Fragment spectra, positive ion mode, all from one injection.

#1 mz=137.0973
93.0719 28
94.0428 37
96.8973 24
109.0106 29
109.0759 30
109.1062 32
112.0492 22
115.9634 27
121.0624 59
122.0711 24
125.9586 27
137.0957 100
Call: Best ion formula, uncertain: C9H13O+. Possibly formed in the source. RT 599 s.

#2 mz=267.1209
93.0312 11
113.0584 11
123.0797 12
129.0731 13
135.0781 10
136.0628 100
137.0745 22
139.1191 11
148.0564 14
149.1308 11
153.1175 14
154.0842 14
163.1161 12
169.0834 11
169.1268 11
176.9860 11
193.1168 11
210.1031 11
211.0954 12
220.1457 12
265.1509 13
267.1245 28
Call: Best ion formula, uncertain: C10H15N6O3+. A better scan would help confirm this. RT 600 s.

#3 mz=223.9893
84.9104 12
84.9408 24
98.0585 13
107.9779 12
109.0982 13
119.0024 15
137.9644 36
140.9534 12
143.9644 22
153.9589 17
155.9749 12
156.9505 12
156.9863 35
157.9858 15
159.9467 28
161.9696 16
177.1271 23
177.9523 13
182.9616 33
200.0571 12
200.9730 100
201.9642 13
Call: Likely inorganic or metal-containing ion. RT 601 s.

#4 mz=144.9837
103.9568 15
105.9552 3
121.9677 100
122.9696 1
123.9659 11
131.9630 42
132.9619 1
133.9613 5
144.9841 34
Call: Best ion formula, uncertain: C5H2N2NaS+. The call may need more than this one scan. Much of the strong signal is not assigned to this ion. RT 602 s.

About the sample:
Mass spectrometer: maXis
Method: maXis
Run type: blank
Dataset: UCSF E lenta cultures of 30 isolates
